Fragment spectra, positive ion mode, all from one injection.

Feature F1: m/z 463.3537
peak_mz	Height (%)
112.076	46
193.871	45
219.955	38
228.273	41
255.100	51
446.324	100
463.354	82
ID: Composition C27H47N2O4+; not identified further. A better scan would help confirm this. RT 3.7 min.

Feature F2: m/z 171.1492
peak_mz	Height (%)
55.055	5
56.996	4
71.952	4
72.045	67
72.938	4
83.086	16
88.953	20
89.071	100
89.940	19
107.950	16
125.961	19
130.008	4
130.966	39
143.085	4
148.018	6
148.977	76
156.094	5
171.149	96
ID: Tentatively 3-Cyclohexyl-1,1-dimethylurea, CN(C)C(=O)NC1CCCCC1 (C9H18N2O, [M+H]+). RT 4.1 min.

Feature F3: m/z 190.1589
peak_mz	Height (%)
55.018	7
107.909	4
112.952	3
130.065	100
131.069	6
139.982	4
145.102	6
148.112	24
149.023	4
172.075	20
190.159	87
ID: Composition C13H20N+; not identified further. A better scan would help confirm this. RT 3.7 min.

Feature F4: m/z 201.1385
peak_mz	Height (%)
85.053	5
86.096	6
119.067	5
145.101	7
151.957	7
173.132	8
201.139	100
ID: Ion C13H17N2+, likely [M+H]+ of C13H16N2; structure open. RT 3.7 min.

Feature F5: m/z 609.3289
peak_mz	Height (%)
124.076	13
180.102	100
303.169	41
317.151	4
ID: Tentative composition C33H45N4O7+. Estimated probability 0.87. RT 4.2 min.
Assigned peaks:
124.076 C7H10NO+
180.102 C10H14NO2+

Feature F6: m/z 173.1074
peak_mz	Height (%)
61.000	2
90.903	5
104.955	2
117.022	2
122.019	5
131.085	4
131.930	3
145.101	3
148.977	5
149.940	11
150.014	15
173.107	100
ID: Reads as inorganic or metal-containing ion. A better scan would help confirm this. Estimated probability 0.78. RT 3.7 min.

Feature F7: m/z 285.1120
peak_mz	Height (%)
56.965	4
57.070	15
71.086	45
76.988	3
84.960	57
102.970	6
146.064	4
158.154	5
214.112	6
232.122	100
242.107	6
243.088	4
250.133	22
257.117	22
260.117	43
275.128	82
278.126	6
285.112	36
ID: Likely calcium adduct ion: CaC11H21N2O4+. Estimated probability 0.53. RT 4.2 min.

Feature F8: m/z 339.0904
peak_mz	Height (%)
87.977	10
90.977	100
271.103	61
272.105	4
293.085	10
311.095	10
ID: Precursor loses CO to 311.095, CH2O2 to 293.085. No formula scored well. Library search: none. RT 4.0 min.

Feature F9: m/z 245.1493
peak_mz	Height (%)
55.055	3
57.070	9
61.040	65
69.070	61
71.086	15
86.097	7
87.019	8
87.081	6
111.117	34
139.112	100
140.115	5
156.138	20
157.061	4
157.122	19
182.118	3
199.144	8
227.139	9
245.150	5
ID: Tentatively 2-(carbamoylcarbamoyl)-2-ethyl-3-methylhexanoic acid, CCCC(C)C(CC)(C(=O)O)C(=O)NC(N)=O (C11H20N2O4, [M+H]+). Class: Carboxylic acids and derivatives. Estimated probability 0.67. RT 4.2 min.
Ranked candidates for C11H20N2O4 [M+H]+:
2-(carbamoylcarbamoyl)-2-ethyl-3-methylhexanoic acid, CCCC(C)C(CC)(C(=O)O)C(=O)NC(N)=O (67%)
other (33%)
Assigned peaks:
57.070 C4H9+
69.070 C5H9+
71.086 C5H11+
86.097 C5H12N+
87.019 C2H3N2O2+
87.081 C5H11O+
111.117 C8H15+
139.112 C9H15O+
156.138 C9H18NO+
157.122 C9H17O2+
199.144 C10H19N2O2+
227.139 C11H19N2O3+
245.150 C11H21N2O4+ precursor

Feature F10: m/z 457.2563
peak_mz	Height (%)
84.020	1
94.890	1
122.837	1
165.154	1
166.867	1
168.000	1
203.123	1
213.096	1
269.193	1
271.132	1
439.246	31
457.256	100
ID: Tentative composition C25H38NaO6+. Estimated probability 0.72. RT 4.2 min.
Assigned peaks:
271.132 C17H19O3+
439.246 C25H36NaO5+
457.256 C25H38NaO6+ precursor

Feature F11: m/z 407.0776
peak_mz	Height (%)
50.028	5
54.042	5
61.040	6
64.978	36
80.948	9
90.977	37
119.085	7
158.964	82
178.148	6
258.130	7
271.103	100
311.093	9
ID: Reads as inorganic or metal-containing ion. Estimated probability 0.80. RT 4.0 min.

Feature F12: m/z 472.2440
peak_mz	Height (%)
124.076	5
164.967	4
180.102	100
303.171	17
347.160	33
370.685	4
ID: Tentative composition C25H34N3O6+. Another ion of the same compound would help confirm this. Estimated probability 0.56. RT 3.8 min.
Assigned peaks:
124.076 C7H10NO+
180.102 C10H14NO2+
303.171 C17H23N2O3+
347.160 C18H23N2O5+

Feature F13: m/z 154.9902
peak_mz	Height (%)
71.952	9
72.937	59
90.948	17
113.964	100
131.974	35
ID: Reads as inorganic or metal-containing ion. Estimated probability 0.80. RT 3.7 min.

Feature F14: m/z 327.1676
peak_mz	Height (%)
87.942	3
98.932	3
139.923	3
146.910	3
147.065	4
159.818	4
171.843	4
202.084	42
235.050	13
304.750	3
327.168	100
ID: Ion C17H24N2NaO3+, likely [M+Na]+ of C17H24N2O3; structure open. A better scan would help confirm this. Estimated probability 0.80. RT 3.9 min.
Assigned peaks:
202.084 C10H13NNaO2+
327.168 C17H24N2NaO3+ precursor

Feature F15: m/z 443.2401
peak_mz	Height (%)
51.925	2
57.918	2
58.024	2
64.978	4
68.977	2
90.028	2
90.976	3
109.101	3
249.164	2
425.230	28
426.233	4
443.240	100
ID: Tentative composition C24H36NaO6+. A better scan would help confirm this. Estimated probability 0.80. RT 3.9 min.
Assigned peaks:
109.101 C8H13+
425.230 C24H34NaO5+
443.240 C24H36NaO6+ precursor

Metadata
Sample origin: Rattus norvegicus
Acquired on: Q Exactive
Extract: 50% MeOH
Material: cecum
Method: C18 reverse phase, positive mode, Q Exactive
Setting: site NY
Dataset: CMI - SEED - Cecum Metabolomics
